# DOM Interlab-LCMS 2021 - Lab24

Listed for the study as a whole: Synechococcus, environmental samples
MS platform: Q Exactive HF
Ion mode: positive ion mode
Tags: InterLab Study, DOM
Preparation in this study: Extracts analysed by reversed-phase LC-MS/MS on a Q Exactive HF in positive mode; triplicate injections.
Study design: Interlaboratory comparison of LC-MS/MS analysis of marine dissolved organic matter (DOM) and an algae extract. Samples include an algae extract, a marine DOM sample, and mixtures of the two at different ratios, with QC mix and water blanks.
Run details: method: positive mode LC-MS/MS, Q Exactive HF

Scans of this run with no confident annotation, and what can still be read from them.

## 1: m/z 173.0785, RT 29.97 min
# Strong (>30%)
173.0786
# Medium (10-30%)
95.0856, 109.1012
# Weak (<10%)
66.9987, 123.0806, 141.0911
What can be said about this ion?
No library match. Formula: undetermined.

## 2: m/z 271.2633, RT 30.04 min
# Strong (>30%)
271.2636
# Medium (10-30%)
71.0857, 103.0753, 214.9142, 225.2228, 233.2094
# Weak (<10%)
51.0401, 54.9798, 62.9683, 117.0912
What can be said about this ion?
Best ion formula, uncertain: C17H35O2+.

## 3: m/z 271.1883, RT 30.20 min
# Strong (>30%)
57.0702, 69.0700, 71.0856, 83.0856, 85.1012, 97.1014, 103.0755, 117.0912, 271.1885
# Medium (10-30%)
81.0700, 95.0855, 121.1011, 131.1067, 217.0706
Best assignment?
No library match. Tentative formulas, best first: C13H28NaO4+ (96% of fragment height). Small ions: 131.1067 C7H15O2+, 117.0912 C6H13O2+, 103.0755 C5H11O2+, 85.1012 C6H13+, 71.0856 C5H11+, 69.0700 C5H9+, 57.0702 C4H9+.

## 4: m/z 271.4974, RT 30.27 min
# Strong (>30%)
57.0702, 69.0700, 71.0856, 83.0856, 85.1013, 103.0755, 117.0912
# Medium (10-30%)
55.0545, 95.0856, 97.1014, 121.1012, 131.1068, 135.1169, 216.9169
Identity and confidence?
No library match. Formula: undetermined. Small ions: 71.0856 C5H11+, 69.0700 C5H9+, 57.0702 C4H9+, 55.0545 C4H7+.

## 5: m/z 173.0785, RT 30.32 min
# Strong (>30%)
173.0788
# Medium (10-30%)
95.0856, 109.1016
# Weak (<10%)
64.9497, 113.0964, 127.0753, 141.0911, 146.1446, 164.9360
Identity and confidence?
Best ion formula, uncertain: C6H14NaO4+. This spectrum alone may not be enough to confirm it.

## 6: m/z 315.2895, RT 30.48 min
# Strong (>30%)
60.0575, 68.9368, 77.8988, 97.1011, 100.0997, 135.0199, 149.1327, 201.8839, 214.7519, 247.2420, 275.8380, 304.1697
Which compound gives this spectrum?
Likely formula C19H38O3 ([M+H]+, ion C19H39O3+).

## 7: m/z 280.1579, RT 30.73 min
# Strong (>30%)
126.0221 [C2H8NO3S+], 215.1353
# Medium (10-30%)
155.1430 [C10H19O+]
# Weak (<10%)
71.0858 [C5H11+], 85.1010 [C6H13+], 150.0269, 167.0096, 244.9228, 247.2073, 280.1602 [precursor]
Best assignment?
[M+H]+ of C12H25NO4S; a weak lead is Tau-C10:0, CCCCCCCCCC(=O)NCCS(=O)(=O)O or something close to it. Class: Fatty Acyls.
Candidates for C12H25NO4S [M+H]+, with the chance of each: 20% Tau-C10:0, CCCCCCCCCC(=O)NCCS(=O)(=O)O; 80% other

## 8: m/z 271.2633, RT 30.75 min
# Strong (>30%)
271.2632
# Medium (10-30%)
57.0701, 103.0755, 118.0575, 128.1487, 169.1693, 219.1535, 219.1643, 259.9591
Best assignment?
Likely formula C17H34O2 ([M+H]+, ion C17H35O2+).

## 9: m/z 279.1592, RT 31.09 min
# Strong (>30%)
149.0235 [C8H5O3+], 215.1361
# Medium (10-30%)
279.1569 [precursor]
# Weak (<10%)
60.0285, 77.9445
What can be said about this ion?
Likely formula C16H22O4 ([M+H]+, ion C16H23O4+). Class: Benzene and substituted derivatives.
Candidates for C16H22O4 [M+H]+, with the chance of each: 26% Dibutyl phthalate, CCCCOC(=O)c1ccccc1C(=O)OCCCC; 4% Octyl hydrogen phthalate, CCCCCCCCOC(=O)c1ccccc1C(=O)O; 4% Diisobutyl phthalate, CC(C)COC(=O)c1ccccc1C(=O)OCC(C)C; 66% other

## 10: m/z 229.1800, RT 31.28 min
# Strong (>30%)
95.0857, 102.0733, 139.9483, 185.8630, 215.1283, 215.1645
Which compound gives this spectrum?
Best ion formula, uncertain: C13H25O3+.

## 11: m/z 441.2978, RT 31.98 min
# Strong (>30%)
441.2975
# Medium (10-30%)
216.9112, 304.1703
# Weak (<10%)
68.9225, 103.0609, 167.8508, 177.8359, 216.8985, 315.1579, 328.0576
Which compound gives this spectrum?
Composition C26H42NaO4+; not identified further. This ion alone may not settle the call.

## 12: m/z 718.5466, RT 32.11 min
# Strong (>30%)
510.4883 [C32H64NO3+], 528.4991 [C32H66NO4+]
# Medium (10-30%)
215.2002 [C13H27O2+], 244.2277 [C14H30NO2+], 266.2845 [C18H36N+], 284.2951 [C18H38NO+]
# Weak (<10%)
60.0446, 81.0697, 95.0856, 254.2832, 304.1567, 304.1768, 369.0665, 492.4767 [C32H62NO2+]
What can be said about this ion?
Likely formula C39H75NO10 ([M+H]+, ion C39H76NO10+). Class: Sphingolipids.
Candidates for C39H75NO10 [M+H]+, with the chance of each: 16% CCCCCCCCCCCCCCCC(O)C(COC1OC(C(=O)OC)C(O)C(O)C1O)NC(=O)C(O)CCCCCCCCCCCC; 84% other

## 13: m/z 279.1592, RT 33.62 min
# Strong (>30%)
149.0236 [C8H5O3+]
# Medium (10-30%)
279.1570 [precursor]
# Weak (<10%)
57.0702 [C4H9+], 85.9328, 121.1424
Which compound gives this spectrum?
Likely formula C16H22O4 ([M+H]+, ion C16H23O4+).
Candidates for C16H22O4 [M+H]+, with the chance of each: 26% Dibutyl phthalate, CCCCOC(=O)c1ccccc1C(=O)OCCCC; 15% Diisobutyl phthalate, CC(C)COC(=O)c1ccccc1C(=O)OCC(C)C; 5% MEHP, CCCCC(CC)COC(=O)c1ccccc1C(=O)O; 4% Octyl hydrogen phthalate, CCCCCCCCOC(=O)c1ccccc1C(=O)O; 50% other

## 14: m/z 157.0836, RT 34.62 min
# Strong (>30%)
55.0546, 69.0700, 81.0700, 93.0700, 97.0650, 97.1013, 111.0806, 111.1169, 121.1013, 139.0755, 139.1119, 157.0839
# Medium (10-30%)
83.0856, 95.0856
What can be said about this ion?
Likely formula C6H14O3 ([M+Na]+, ion C6H14NaO3+).

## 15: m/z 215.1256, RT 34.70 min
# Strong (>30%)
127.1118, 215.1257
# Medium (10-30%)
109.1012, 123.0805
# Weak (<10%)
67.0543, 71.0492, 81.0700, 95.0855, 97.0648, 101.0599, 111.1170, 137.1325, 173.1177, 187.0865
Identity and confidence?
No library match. Formula: undetermined. Small ions: 173.1177 C9H17O3+.

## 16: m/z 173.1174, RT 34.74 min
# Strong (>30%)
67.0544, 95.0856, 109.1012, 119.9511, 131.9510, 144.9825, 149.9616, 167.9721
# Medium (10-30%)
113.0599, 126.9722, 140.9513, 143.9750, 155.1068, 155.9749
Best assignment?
Composition C9H17O3+; not identified further. This scan alone may not settle the call.

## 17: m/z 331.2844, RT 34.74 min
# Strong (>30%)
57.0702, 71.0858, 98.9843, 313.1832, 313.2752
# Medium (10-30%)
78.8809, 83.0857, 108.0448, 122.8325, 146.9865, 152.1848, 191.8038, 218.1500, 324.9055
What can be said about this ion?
Composition C19H39O4+; not identified further.

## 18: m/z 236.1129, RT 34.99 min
# Strong (>30%)
159.0654 [C7H11O4+]
# Weak (<10%)
61.0264, 70.9321, 101.0600 [C5H9O2+], 104.9797, 164.1950, 174.1111, 180.1091
Best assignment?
[M+NH4]+ of C9H14O6; a weak lead is triacetin, CC(=O)OCC(COC(C)=O)OC(C)=O or something close to it.
Candidates for C9H14O6 [M+NH4]+, with the chance of each: 44% triacetin, CC(=O)OCC(COC(C)=O)OC(C)=O; 8% 1,1-diacetyloxypropan-2-yl acetate, CC(=O)OC(C)C(OC(C)=O)OC(C)=O; 48% other

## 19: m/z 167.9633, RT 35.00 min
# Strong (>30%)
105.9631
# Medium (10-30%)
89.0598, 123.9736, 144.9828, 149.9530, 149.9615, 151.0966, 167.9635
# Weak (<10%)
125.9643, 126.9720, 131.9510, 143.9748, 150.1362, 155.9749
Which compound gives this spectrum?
Reads as inorganic or metal-containing ion.

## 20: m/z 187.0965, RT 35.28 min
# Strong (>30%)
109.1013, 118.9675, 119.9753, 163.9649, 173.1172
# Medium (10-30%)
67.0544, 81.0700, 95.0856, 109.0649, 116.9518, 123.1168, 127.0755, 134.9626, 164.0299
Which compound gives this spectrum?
Likely formula C9H14O4 ([M+H]+, ion C9H15O4+).

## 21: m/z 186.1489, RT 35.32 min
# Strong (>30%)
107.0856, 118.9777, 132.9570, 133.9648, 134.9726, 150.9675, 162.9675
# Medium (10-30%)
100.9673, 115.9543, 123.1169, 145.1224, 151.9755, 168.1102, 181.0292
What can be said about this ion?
Likely formula C10H16O2 ([M+NH4]+, ion C10H20NO2+). Much of the strong signal is not assigned to this ion.

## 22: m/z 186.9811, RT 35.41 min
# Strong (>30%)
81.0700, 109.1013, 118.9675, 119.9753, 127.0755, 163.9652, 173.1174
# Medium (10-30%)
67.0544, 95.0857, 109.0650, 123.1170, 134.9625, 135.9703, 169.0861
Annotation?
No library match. Formula: undetermined.

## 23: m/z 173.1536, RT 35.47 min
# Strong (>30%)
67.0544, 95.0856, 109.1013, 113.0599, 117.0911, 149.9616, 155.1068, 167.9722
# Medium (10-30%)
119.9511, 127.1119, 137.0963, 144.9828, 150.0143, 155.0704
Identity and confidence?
Likely formula C10H20O2 ([M+H]+, ion C10H21O2+).

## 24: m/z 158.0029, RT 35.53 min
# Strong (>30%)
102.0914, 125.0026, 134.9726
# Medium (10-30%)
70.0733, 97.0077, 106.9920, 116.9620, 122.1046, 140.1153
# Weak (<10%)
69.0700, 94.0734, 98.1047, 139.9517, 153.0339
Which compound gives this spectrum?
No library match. Formula: undetermined.

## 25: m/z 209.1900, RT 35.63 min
# Strong (>30%)
135.1170 [C10H15+], 153.0915, 191.1431, 191.1801 [C14H23+], 209.1900 [precursor]
# Medium (10-30%)
95.0855 [C7H11+], 107.0856 [C8H11+], 109.1013 [C8H13+], 113.0961 [C7H13O+], 121.1012 [C9H13+], 125.0962 [C8H13O+], 149.1326 [C11H17+], 153.1275 [C10H17O+], 163.1482 [C12H19+]
Best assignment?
Composition C14H25O+; not identified further.

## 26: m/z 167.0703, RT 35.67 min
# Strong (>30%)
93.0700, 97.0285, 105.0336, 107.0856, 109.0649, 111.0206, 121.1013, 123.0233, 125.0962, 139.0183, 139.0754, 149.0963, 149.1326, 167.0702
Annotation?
Likely formula C9H10O3 ([M+H]+, ion C9H11O3+).

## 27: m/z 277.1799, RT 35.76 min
# Strong (>30%)
235.1694 [C15H23O2+], 277.1800 [precursor]
# Weak (<10%)
59.9392, 69.0699 [C5H9+], 119.1534, 133.0505, 147.0811 [C10H11O+], 157.0499, 179.1069 [C11H15O2+], 221.1172 [C13H17O3+], 225.7553, 249.1280
Identity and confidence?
Likely formula C17H24O3 ([M+H]+, ion C17H25O3+).
Candidates for C17H24O3 [M+H]+, with the chance of each: 9% (3,6-ditert-butyl-2-formylphenyl) acetate, CC(=O)Oc1c(C(C)(C)C)ccc(C(C)(C)C)c1C=O; 4% (2,6-ditert-butyl-4-formylphenyl) acetate, CC(=O)Oc1c(C(C)(C)C)cc(C=O)cc1C(C)(C)C; 3% CC(=O)OC=C1C=C(C(C)(C)C)C(=O)C(C(C)(C)C)=C1; 84% other

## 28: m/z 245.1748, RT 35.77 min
# Strong (>30%)
115.0391 [C5H7O3+]
# Medium (10-30%)
57.0703 [C4H9+], 87.0442 [C4H7O2+], 133.0498 [C5H9O4+]
# Weak (<10%)
53.9835, 96.1312, 97.1013 [C7H13+], 135.0797, 171.1015 [C9H15O3+], 199.9971, 217.8370
What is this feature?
Likely formula C13H24O4 ([M+H]+, ion C13H25O4+). Class: Fatty Acyls.

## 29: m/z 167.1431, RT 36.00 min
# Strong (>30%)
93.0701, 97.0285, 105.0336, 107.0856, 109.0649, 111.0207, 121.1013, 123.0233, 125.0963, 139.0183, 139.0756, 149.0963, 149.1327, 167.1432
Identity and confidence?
Composition C11H19O+; not identified further.
